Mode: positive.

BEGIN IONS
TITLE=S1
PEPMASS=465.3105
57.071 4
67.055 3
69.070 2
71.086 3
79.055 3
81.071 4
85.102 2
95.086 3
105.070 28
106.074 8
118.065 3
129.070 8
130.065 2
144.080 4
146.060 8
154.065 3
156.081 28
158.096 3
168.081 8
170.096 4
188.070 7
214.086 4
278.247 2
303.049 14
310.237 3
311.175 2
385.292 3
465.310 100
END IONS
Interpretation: Tentative composition C29H41N2O3+. Confidence 0.59. CE 27.5.
Peak formulas, by exact mass: m/z 57.071 C4H9+; m/z 67.055 C5H7+; m/z 69.070 C5H9+; m/z 71.086 C5H11+; m/z 79.055 C6H7+; m/z 81.071 C6H9+; m/z 85.102 C6H13+; m/z 95.086 C7H11+; m/z 105.070 C8H9+; m/z 118.065 C8H8N+; m/z 129.070 C10H9+; m/z 130.065 C9H8N+; m/z 144.080 C10H10N+; m/z 146.060 C9H8NO+; m/z 154.065 C11H8N+; m/z 156.081 C11H10N+; m/z 158.096 C11H12N+; m/z 168.081 C12H10N+; m/z 170.096 C12H12N+; m/z 188.070 C11H10NO2+; m/z 214.086 C13H12NO2+; m/z 278.247 C18H32NO+ loss of C11H9NO2; m/z 311.175 C19H23N2O2+ loss of C10H18O; m/z 465.310 C29H41N2O3+ (precursor)

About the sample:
Species named by the depositors: Houttuynia cordata
Acquired on: Q Exactive
Dataset: Reference metabolome of Houttuynia cordata, several tissues, redundant spectra removed
